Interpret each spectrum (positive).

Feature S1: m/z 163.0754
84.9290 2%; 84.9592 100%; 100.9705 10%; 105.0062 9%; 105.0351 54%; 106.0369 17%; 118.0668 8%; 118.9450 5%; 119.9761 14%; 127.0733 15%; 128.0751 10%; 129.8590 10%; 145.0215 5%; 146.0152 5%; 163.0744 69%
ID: The ion is C10H11O2+. A better scan would help confirm this. Some main peaks are unassigned, so the spectrum may be mixed. RT 117 s.

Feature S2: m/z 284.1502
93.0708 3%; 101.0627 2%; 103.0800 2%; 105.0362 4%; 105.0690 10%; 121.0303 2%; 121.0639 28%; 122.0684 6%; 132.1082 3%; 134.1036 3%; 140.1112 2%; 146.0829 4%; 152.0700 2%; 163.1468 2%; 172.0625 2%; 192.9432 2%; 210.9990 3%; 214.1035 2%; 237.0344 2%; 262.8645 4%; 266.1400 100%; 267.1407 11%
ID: The ion is C14H22NO5+. A better scan would help confirm this. RT 118 s.

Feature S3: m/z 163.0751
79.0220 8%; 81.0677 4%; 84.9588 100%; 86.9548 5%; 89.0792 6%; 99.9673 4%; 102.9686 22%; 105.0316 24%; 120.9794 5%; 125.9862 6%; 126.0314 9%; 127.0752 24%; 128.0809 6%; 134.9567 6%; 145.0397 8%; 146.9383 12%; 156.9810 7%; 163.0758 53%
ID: Best ion formula, uncertain: C10H11O2+. A better scan would help confirm this. Some main peaks are unassigned, so the spectrum may be mixed. RT 119 s.

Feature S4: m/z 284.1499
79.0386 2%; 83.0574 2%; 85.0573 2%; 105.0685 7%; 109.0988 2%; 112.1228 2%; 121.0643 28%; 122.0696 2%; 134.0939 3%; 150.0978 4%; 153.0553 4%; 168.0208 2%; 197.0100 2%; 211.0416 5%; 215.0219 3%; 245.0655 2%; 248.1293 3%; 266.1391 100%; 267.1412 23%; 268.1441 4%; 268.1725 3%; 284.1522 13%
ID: The ion is C14H22NO5+. A better scan would help confirm this. RT 119 s.

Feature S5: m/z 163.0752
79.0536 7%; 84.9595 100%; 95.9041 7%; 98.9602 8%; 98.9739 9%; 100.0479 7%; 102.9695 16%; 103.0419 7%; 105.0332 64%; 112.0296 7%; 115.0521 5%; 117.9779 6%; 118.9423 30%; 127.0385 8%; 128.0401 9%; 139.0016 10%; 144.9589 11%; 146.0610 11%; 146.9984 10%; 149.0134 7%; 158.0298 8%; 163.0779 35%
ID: The ion is C10H11O2+. A better scan would help confirm this. Some main peaks are unassigned, so the spectrum may be mixed. RT 120 s.

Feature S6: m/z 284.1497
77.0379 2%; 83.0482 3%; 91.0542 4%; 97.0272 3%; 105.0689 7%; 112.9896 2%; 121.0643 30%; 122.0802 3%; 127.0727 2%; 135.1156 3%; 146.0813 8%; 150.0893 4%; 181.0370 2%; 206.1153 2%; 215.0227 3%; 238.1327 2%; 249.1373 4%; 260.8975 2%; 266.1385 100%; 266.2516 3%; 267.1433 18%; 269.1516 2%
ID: Likely formula C14H21NO5 ([M+H]+, ion C14H22NO5+). (p = 0.86). RT 120 s.
Peaks:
- 91.0542 C7H7+ (loss of C7H15NO5)
- 105.0689 C8H9+ (loss of C6H13NO5)
- 121.0643 C8H9O+ (loss of C6H13NO4)
- 146.0813 C6H12NO3+ (loss of C8H10O2)
- 266.1385 C14H20NO4+ (loss of H2O)

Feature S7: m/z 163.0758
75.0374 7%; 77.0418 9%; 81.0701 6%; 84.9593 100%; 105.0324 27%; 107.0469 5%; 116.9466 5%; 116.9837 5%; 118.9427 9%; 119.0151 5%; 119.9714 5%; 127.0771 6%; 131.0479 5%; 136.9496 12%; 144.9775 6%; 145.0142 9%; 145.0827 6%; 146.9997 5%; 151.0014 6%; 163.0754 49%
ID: The ion is C10H11O2+. A better scan would help confirm this. Some main peaks are unassigned, so the spectrum may be mixed. RT 121 s.

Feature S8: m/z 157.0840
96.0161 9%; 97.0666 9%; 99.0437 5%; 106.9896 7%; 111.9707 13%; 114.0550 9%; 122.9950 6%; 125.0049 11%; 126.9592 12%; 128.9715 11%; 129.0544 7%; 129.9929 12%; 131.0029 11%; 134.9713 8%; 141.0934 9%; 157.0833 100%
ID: Best ion formula, uncertain: C6H14NaO3+. This spectrum alone may not be enough to confirm it. RT 122 s.

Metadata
Organism: Homo sapiens
Instrument: maXis
Preparation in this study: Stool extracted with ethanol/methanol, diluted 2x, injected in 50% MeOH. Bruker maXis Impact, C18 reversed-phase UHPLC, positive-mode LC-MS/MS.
Clinical group: vaginal birth
Extract: 90% EtOH
Material: stool
Treatment: antibiotic use within <1 month
Title: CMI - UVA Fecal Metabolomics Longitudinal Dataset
Keywords: CMI, GNPS, Fecal, Metabolomics
Repository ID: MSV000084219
